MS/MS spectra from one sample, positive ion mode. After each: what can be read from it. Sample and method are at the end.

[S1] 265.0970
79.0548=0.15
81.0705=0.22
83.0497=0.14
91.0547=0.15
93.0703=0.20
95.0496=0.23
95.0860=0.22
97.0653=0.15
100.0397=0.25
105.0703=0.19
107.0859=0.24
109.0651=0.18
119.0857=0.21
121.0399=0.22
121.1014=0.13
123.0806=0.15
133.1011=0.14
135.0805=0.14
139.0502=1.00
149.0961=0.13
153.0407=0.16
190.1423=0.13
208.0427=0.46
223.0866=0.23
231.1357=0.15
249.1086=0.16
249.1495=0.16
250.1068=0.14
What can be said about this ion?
Composition C16H13N2O2+; not identified further. This scan alone may not settle the call. Eluted at 507 s.

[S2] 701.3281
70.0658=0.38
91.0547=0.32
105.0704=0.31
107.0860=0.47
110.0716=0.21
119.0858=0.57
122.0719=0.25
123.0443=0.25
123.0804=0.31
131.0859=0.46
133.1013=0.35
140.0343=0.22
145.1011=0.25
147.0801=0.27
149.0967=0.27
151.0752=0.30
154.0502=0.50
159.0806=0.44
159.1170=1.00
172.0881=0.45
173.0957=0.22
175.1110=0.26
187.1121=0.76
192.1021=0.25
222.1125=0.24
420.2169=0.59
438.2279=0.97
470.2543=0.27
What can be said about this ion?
Tentative formulas, best first: C36H49N2O12+, score 0.13. Low-mass fragments fit 159.1170 C12H15+, 154.0502 C7H8NO3+, 133.1013 C10H13+, 131.0859 C10H11+, 119.0858 C9H11+, 107.0860 C8H11+, 105.0704 C8H9+, 91.0547 C7H7+. Eluted at 511 s.

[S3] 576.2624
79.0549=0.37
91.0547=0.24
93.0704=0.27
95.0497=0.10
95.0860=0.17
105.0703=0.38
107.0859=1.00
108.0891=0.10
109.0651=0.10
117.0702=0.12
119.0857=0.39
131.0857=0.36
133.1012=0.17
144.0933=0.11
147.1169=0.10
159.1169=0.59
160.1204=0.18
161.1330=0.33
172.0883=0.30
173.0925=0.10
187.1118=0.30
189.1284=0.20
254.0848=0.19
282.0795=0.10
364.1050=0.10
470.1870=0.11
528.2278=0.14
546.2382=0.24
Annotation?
Low-mass fragments fit 161.1330 C12H17+, 159.1169 C12H15+, 131.0857 C10H11+, 119.0857 C9H11+, 107.0859 C8H11+, 105.0703 C8H9+, 93.0704 C7H9+, 79.0549 C6H7+. Eluted at 538 s.

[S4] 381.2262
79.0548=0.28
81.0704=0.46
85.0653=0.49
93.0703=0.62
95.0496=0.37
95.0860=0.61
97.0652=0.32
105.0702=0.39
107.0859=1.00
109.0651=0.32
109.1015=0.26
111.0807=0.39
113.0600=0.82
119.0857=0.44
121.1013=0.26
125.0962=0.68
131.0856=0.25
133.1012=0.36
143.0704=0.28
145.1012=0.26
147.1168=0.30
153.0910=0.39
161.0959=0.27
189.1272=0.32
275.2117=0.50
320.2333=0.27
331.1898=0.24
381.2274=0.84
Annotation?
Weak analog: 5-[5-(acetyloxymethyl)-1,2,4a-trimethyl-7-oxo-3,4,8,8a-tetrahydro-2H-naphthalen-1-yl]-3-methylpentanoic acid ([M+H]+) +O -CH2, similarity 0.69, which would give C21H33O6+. Tentative formulas, best first: C21H33O6+, score 0.50. Low-mass fragments fit 125.0962 C8H13O+, 119.0857 C9H11+, 113.0600 C6H9O2+, 107.0859 C8H11+, 95.0860 C7H11+, 93.0703 C7H9+, 85.0653 C5H9O+, 81.0704 C6H9+. Eluted at 544 s.

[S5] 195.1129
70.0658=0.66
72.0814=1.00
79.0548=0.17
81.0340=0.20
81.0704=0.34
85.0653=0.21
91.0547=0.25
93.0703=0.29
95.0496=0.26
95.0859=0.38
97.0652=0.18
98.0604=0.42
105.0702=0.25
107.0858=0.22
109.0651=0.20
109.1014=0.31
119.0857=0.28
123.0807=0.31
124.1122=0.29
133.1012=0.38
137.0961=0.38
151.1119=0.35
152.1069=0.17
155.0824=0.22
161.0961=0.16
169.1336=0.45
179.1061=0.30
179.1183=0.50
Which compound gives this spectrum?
Fragments: 98.0604 C5H8NO+, 72.0814 C4H10N+, 70.0658 C4H8N+. Best ion formula, uncertain: C10H15N2O2+. Eluted at 516 s.

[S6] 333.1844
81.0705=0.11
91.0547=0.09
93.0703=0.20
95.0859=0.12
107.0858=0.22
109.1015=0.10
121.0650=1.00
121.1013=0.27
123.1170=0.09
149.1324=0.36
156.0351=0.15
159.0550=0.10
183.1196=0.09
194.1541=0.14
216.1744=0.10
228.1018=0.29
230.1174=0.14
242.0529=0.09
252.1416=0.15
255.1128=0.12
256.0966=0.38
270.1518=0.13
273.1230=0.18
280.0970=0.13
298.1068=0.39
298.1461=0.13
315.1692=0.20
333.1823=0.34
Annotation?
Ion C15H29N2O4S+, likely [M+H]+ of C15H28N2O4S; structure open. This scan alone may not settle the call. Eluted at 509 s.

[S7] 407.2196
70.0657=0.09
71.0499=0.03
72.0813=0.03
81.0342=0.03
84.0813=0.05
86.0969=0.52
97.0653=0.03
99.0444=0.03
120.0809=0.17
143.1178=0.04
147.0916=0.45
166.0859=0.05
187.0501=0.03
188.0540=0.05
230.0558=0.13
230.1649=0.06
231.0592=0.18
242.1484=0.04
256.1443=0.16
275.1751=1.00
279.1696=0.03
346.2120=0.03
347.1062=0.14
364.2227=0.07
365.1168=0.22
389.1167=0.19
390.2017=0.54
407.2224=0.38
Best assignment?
Low-mass fragments fit 147.0916 C9H11N2+, 120.0809 C8H10N+, 86.0969 C5H12N+, 84.0813 C5H10N+, 70.0657 C4H8N+. Eluted at 493 s.

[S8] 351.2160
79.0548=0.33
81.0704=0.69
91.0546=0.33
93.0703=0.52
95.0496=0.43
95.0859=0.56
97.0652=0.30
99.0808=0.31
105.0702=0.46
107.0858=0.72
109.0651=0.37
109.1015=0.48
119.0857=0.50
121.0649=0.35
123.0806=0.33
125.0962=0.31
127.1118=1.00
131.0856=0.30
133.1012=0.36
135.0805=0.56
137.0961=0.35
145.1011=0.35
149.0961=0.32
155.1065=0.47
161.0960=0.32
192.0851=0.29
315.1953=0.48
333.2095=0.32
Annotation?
Fragment formulas: 135.0805 C9H11O+, 127.1118 C8H15O+, 107.0858 C8H11+, 95.0859 C7H11+, 93.0703 C7H9+, 81.0704 C6H9+. Ion C20H31O5+, likely [M+H]+ of C20H30O5; structure open. Eluted at 524 s.

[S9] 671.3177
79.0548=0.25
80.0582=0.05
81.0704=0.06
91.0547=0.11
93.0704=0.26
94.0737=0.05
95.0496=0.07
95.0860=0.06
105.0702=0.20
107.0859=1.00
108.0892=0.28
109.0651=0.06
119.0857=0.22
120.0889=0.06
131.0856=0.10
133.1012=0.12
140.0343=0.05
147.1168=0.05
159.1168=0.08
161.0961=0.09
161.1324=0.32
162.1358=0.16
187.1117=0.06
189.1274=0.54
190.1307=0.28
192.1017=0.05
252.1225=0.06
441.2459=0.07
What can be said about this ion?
Best ion formula, uncertain: C35H47N2O11+. Eluted at 534 s.

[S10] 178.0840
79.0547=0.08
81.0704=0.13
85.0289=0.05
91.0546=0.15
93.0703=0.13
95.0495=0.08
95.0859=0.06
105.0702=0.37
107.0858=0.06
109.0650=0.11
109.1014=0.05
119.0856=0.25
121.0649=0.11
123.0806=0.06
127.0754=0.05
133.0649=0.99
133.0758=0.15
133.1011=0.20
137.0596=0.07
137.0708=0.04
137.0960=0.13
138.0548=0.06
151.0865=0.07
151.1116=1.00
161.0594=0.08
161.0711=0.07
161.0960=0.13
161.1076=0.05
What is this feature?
Low-mass fragments fit 133.0758 C8H9N2+, 109.0650 C7H9O+, 107.0858 C8H11+, 95.0859 C7H11+, 95.0495 C6H7O+, 93.0703 C7H9+, 81.0704 C6H9+, 79.0547 C6H7+. Eluted at 492 s.

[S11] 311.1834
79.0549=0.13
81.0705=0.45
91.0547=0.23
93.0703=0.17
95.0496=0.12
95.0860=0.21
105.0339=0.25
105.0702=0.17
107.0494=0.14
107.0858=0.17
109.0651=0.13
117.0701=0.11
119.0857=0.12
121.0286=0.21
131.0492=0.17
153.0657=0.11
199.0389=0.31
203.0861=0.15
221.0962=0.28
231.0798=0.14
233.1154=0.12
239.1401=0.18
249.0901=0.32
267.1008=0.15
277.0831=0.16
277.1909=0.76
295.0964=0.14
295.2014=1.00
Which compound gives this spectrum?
Best ion formula, uncertain: C15H28NaO5+. This ion alone may not settle the call. Much of the strong signal is not assigned to this ion. Eluted at 526 s.

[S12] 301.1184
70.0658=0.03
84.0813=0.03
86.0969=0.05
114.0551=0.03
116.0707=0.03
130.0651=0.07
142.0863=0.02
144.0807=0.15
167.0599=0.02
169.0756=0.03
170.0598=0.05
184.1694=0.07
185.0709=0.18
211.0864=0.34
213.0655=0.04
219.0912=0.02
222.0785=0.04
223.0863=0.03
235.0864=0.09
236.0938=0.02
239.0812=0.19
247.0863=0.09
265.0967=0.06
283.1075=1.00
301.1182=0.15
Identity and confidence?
Tentatively 3,4,5-trihydroxy-1-(9H-pyrido[3,4-b]indol-1-yl)pentan-1-one, O=C(CC(O)C(O)CO)c1nccc2c1[nH]c1ccccc12 (C16H16N2O4, [M+H]+). Class: Harmala alkaloids. Eluted at 496 s.
Candidates for C16H16N2O4 [M+H]+, with the chance of each: 3,4,5-trihydroxy-1-(9H-pyrido[3,4-b]indol-1-yl)pentan-1-one, O=C(CC(O)C(O)CO)c1nccc2c1[nH]c1ccccc12: 61%; 3,4,5-trihydroxy-2-(9H-pyrido[3,4-b]indol-1-yl)pentanal, O=CC(c1nccc2c1[nH]c1ccccc12)C(O)C(O)CO: 3%; not listed: 36%

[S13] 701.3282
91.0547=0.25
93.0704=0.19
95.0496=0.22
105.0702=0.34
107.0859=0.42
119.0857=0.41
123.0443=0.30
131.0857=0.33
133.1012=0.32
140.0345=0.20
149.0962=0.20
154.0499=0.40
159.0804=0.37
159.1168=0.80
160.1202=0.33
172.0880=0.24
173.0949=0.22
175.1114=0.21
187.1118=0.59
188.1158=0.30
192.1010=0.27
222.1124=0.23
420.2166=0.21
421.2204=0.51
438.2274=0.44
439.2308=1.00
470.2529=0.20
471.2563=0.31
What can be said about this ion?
Tentative formulas, best first: C40H44F3N4O4+, score 0.44. Low-mass fragments fit 159.1168 C12H15+, 154.0499 C7H8NO3+, 133.1012 C10H13+, 131.0857 C10H11+, 123.0443 C7H7O2+, 119.0857 C9H11+, 107.0859 C8H11+, 105.0702 C8H9+. Eluted at 515 s.

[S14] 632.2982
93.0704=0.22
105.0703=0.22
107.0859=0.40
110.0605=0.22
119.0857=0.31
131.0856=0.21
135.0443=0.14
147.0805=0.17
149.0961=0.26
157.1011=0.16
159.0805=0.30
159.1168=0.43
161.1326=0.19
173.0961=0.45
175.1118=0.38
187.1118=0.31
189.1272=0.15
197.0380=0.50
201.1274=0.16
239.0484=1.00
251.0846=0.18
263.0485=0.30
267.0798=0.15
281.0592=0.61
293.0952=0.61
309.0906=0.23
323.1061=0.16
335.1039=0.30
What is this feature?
Low-mass fragments fit 159.1168 C12H15+, 149.0961 C10H13O+, 131.0856 C10H11+, 119.0857 C9H11+, 110.0605 C6H8NO+, 107.0859 C8H11+, 105.0703 C8H9+, 93.0704 C7H9+. Eluted at 538 s.

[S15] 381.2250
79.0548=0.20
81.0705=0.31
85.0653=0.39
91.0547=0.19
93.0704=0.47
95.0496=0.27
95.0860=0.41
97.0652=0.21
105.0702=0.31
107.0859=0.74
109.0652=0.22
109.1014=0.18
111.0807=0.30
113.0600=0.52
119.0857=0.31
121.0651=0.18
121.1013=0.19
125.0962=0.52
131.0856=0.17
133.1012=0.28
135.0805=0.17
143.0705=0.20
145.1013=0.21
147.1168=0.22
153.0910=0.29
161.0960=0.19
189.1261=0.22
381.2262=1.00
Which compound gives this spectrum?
Tentative formulas, best first: C19H34NaO6+, score 0.09. Low-mass fragments fit 125.0962 C8H13O+, 119.0857 C9H11+, 113.0600 C6H9O2+, 107.0859 C8H11+, 105.0702 C8H9+, 95.0860 C7H11+, 93.0704 C7H9+, 85.0653 C5H9O+. Eluted at 543 s.

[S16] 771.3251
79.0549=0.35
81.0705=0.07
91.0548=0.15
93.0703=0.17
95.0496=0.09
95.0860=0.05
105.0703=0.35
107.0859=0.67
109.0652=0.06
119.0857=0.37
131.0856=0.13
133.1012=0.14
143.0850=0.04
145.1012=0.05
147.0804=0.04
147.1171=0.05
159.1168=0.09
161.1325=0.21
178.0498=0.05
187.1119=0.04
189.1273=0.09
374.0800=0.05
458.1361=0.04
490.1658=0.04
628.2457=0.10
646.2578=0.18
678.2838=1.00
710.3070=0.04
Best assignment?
Low-mass fragments fit 161.1325 C12H17+, 133.1012 C10H13+, 119.0857 C9H11+, 107.0859 C8H11+, 105.0703 C8H9+, 93.0703 C7H9+, 91.0548 C7H7+, 79.0549 C6H7+. Eluted at 520 s.

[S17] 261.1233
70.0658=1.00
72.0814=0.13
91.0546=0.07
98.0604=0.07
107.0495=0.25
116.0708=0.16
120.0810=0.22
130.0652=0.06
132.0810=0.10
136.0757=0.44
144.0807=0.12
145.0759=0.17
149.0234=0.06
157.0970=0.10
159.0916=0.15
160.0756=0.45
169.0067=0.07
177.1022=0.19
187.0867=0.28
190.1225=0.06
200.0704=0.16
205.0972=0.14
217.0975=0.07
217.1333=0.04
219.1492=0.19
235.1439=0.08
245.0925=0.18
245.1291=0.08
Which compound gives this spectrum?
Tentatively cyclo(tyrosyl-prolyl), O=C1NC(Cc2ccc(O)cc2)C(=O)N2CCCC12 or a related isomer (C14H16N2O3, [M+H]+). Class: Carboxylic acids and derivatives. Eluted at 495 s.
Candidates for C14H16N2O3 [M+H]+, with the chance of each: cyclo(tyrosyl-prolyl), O=C1NC(Cc2ccc(O)cc2)C(=O)N2CCCC12: 58%; not listed: 42%

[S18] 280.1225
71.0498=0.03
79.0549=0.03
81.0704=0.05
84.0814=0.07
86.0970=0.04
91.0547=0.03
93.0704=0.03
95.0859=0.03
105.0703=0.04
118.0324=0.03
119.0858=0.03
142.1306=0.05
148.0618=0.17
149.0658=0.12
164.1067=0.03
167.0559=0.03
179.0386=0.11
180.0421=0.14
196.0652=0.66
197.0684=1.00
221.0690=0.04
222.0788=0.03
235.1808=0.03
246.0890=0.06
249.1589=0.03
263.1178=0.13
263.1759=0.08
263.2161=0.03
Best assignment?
Low-mass fragments fit 148.0618 C6H6N5+, 84.0814 C5H10N+, 81.0704 C6H9+. Eluted at 502 s.

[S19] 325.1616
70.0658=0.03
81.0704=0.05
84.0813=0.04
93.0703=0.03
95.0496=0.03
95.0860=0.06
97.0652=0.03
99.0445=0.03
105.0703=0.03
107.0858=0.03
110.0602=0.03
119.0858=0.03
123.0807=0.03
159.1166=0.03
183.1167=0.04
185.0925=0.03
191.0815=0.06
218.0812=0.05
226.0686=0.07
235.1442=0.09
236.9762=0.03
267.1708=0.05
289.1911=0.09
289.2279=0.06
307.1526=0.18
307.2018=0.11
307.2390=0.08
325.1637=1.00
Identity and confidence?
Mass differences fit H2O to 307.1526. Low-mass fragments fit 119.0858 C9H11+, 110.0602 C6H8NO+, 107.0858 C8H11+, 105.0703 C8H9+, 95.0860 C7H11+, 93.0703 C7H9+, 84.0813 C5H10N+, 81.0704 C6H9+. Eluted at 519 s.

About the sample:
Organism listed for the study: Streptomyces
Acquired on: Q Exactive
Study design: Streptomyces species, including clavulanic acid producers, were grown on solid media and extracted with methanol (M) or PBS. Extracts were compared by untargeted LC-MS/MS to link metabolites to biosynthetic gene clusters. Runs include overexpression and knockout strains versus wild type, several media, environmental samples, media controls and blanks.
Run details: medium: MYM; genotype: wild type; extract: methanol
Study: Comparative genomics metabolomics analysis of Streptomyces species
